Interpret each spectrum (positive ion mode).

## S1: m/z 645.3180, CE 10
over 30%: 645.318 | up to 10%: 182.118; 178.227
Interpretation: Ion formula C37H45N2O8+; adduct and structure open. A better scan would help confirm this.
Annotated peaks: m/z 645.318 precursor; m/z 182.118 C10H16NO2+

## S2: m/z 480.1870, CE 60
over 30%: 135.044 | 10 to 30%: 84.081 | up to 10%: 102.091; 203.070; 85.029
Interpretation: Ion formula C23H30NO10+; adduct and structure open. A better scan would help confirm this.
Annotated peaks: m/z 135.044 C8H7O2+; m/z 102.091 C5H12NO+; m/z 84.081 C5H10N+

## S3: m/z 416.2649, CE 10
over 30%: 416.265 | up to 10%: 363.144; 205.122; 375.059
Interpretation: Ion formula C21H38NO7+; adduct and structure open. A better scan would help confirm this.

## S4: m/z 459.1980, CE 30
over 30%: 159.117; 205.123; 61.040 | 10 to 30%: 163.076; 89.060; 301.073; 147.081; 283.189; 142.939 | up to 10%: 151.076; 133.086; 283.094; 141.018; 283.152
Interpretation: Low-mass fragments fit 159.117 C12H15+, 151.076 C9H11O2+, 141.018 C6H5O4+, 133.086 C6H13O3+, 89.060 C4H9O2+. Formula: undetermined. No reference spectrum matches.

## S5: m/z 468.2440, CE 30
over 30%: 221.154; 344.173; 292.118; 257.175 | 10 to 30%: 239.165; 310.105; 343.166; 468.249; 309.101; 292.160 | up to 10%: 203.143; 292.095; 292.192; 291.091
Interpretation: Likely formula C20H34O11 ([M+NH4]+, ion C20H38NO11+).

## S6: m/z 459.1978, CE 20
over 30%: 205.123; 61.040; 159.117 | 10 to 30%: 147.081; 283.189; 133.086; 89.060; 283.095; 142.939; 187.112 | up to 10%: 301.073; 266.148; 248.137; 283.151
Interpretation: Low-mass fragments fit 159.117 C12H15+, 133.086 C6H13O3+, 89.060 C4H9O2+. Formula: undetermined. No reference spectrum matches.

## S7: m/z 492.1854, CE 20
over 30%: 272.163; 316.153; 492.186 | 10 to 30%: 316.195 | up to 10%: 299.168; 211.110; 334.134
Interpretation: Likely formula C24H26O10 ([M+NH4]+, ion C24H30NO10+). A better scan would help confirm this.
Annotated peaks: m/z 492.186 precursor; m/z 316.153 C15H24O7+•

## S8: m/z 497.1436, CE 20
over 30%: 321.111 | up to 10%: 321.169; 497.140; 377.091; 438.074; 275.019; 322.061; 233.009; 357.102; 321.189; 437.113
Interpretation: Ion formula probably C24H26NaO10+. A better scan would help confirm this.
Annotated peaks: m/z 497.140 precursor; m/z 321.111 C18H18NaO4+

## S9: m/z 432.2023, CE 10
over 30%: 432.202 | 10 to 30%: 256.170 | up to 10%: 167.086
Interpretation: Ion formula probably C23H30NO7+.
Annotated peaks: m/z 432.202 precursor; m/z 256.170 C17H22NO+; m/z 167.086 C13H11+

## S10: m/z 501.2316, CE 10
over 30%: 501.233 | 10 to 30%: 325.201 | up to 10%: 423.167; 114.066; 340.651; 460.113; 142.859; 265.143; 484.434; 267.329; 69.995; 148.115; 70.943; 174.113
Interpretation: Ion formula C22H38NaO11+; adduct and structure open. A better scan would help confirm this.

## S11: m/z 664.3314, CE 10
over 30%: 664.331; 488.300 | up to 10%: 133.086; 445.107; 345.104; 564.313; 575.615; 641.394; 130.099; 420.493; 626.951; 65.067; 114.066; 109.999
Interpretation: Precursor loses C6H8O6 to 488.300. Low-mass fragments fit 133.086 C6H13O3+, 114.066 C4H8N3O+. Commonly read as 133.086 (polyethylene glycol unit), though other structures fit. Formula: undetermined. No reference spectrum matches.

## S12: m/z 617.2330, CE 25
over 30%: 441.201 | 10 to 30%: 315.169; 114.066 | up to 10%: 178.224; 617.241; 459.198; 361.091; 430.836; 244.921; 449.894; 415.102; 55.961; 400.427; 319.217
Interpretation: Precursor loses C6H8O6 to 441.201. Low-mass fragments fit 114.066 C4H8N3O+. Formula: undetermined. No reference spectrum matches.

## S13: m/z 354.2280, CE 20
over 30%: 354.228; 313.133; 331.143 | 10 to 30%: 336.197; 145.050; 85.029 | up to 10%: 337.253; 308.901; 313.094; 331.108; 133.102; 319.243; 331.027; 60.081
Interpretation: Ion formula probably C19H32NO5+.

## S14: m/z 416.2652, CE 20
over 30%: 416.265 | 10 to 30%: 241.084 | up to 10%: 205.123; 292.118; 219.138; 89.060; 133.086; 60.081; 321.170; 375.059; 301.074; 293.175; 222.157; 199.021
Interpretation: Ion formula C21H38NO7+; adduct and structure open. A better scan would help confirm this.

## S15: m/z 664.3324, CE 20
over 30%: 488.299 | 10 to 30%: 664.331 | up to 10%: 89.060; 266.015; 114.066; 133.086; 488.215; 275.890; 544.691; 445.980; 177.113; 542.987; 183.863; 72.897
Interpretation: Precursor loses C6H8O6 to 488.299. Low-mass fragments fit 133.086 C6H13O3+, 114.066 C4H8N3O+, 89.060 C4H9O2+. Tentative formulas, best first: C34H50NO12+ (54% of fragment height). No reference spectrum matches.

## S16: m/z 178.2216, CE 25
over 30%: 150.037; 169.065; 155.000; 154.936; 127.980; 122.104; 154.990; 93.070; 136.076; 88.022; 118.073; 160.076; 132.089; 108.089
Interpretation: Formula: undetermined. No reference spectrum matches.

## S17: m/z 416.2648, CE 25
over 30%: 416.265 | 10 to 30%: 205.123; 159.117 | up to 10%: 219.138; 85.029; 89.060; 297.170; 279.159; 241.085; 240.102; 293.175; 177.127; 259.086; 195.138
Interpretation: Ion formula probably C21H38NO7+.
Annotated peaks: m/z 416.265 precursor; m/z 297.170 C16H25O5+; m/z 219.138 C14H19O2+; m/z 205.123 C13H17O2+; m/z 195.138 C12H19O2+; m/z 177.127 C12H17O+; m/z 159.117 C12H15+; m/z 89.060 C4H9O2+; m/z 85.029 C4H5O2+
Ranked candidates for C21H34O7 [M+NH4]+: COC(=O)CCCCCCC1C(OC(C)=O)CC(OC2CCCCO2)C1C=O, p=13%; COC(=O)CCCC=CCC1C(OC(C)=O)CC(OC2CCCCO2)C1CO, p=3%; not listed, p=84%

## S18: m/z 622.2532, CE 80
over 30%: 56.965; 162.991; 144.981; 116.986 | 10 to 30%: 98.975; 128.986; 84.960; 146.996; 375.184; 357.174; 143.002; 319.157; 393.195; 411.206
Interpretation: Formula: undetermined. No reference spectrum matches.

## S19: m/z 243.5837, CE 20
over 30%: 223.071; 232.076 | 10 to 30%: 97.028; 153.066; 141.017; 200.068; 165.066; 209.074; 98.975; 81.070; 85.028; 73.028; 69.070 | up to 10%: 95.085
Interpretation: Formula: undetermined. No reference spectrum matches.

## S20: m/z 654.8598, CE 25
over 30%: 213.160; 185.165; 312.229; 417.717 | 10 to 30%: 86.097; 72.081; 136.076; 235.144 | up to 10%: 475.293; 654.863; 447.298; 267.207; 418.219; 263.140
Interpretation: Low-mass fragments fit 136.076 C8H10NO+, 86.097 C5H12N+, 72.081 C4H10N+. Commonly read as 136.076 (tyrosine immonium), 86.097 (leucine or isoleucine immonium), though other structures fit. Formula: undetermined. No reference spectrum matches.

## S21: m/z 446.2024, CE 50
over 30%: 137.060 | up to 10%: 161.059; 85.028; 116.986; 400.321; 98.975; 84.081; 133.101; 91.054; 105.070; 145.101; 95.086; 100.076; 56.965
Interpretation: Likely formula C20H28O10 ([M+NH4]+, ion C20H32NO10+).
Annotated peaks: m/z 161.059 C10H9O2+; m/z 137.060 C8H9O2+; m/z 133.101 C10H13+; m/z 91.054 C7H7+; m/z 85.028 C4H5O2+

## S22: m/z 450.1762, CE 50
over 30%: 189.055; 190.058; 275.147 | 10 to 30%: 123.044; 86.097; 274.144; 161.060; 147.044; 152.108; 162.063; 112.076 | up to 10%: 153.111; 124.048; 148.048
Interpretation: Likely formula C22H27NO9 ([M+H]+, ion C22H28NO9+).
Annotated peaks: m/z 274.144 C16H20NO3+; m/z 189.055 C11H9O3+; m/z 161.060 C10H9O2+; m/z 152.108 C9H14NO+; m/z 147.044 C9H7O2+; m/z 123.044 C7H7O2+; m/z 112.076 C6H10NO+; m/z 86.097 C5H12N+
Ranked candidates: O=C(O)C1OC(Oc2cc(C=CC=CC(=O)N3CCCCC3)ccc2O)C(O)C(O)C1O as [M+H]+, p=20%; CCOC(=O)C1C(c2cc(OC)c(O)c(OC)c2)c2cc3c(cc2OC1(C)O)OCO3 as [M+NH4]+, p=5%; not listed, p=75%

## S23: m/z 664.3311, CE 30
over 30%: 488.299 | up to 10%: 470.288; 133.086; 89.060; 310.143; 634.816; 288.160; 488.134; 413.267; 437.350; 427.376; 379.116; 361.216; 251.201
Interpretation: Precursor loses C6H8O6 to 488.299. Low-mass fragments fit 133.086 C6H13O3+, 89.060 C4H9O2+. Formula: undetermined. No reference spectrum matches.

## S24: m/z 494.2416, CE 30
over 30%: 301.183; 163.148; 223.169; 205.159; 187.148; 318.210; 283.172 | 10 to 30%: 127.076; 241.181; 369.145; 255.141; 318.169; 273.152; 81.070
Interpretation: Precursor loses C6H8O6 to 318.210. Low-mass fragments fit 163.148 C12H19+, 127.076 C7H11O2+, 81.070 C6H9+. Formula: undetermined. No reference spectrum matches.

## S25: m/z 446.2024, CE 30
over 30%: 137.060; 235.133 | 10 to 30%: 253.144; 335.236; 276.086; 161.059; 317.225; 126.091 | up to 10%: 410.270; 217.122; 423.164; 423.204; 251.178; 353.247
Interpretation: Likely formula C20H28O10 ([M+NH4]+, ion C20H32NO10+).
Annotated peaks: m/z 253.144 C14H21O4+; m/z 235.133 C14H19O3+; m/z 217.122 C14H17O2+; m/z 161.059 C10H9O2+; m/z 137.060 C8H9O2+

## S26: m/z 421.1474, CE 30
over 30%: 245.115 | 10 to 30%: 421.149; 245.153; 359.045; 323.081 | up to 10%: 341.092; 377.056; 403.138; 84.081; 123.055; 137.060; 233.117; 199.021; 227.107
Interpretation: Likely formula C19H26O9 ([M+Na]+, ion C19H26NaO9+).
Annotated peaks: m/z 421.149 precursor; m/z 403.138 C19H24NaO8+; m/z 245.115 C13H18NaO3+; m/z 233.117 C14H17O3+; m/z 227.107 C15H15O2+; m/z 199.021 C6H8NaO6+; m/z 137.060 C8H9O2+

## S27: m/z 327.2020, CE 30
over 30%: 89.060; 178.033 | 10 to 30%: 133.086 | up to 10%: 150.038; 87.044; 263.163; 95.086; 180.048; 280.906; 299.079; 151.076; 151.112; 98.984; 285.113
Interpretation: Tentatively heptaethylene glycol, OCCOCCOCCOCCOCCOCCOCCO (C14H30O8, [M+H]+).
Annotated peaks: m/z 133.086 C6H13O3+; m/z 89.060 C4H9O2+; m/z 87.044 C4H7O2+
Ranked candidates for C14H30O8 [M+H]+: heptaethylene glycol, OCCOCCOCCOCCOCCOCCOCCO, p=62%; not listed, p=38%

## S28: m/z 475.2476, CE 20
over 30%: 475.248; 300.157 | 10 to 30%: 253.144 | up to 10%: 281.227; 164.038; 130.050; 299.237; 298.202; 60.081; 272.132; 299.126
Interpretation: Likely formula C22H38N2O7S ([M+H]+, ion C22H39N2O7S+). A better scan would help confirm this.
Annotated peaks: m/z 475.248 precursor; m/z 300.157 C15H24O6+•; m/z 281.227 C21H29+; m/z 253.144 C14H21O4+; m/z 164.038 C5H10NO3S+
Ranked candidates for C22H38N2O7S [M+H]+: CCCCCC=CC(CC(=O)OC(CC(=O)[O-])C[N+](C)(C)C)SCC(NC(C)=O)C(=O)O (in silico), p=8%; CCCCCC=CC(CC(=O)OC(CCC(=O)[O-])[N+](C)(C)C)SCC(NC(C)=O)C(=O)O (in silico), p=4%; not listed, p=88%

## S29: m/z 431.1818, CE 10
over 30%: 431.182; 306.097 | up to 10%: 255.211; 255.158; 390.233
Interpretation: Likely formula C22H26N2O7 ([M+H]+, ion C22H27N2O7+). A better scan would help confirm this.
Annotated peaks: m/z 431.182 precursor; m/z 306.097 C15H16NO6+; m/z 255.211 C19H27+

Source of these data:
Species named by the depositors: Homo sapiens
Title: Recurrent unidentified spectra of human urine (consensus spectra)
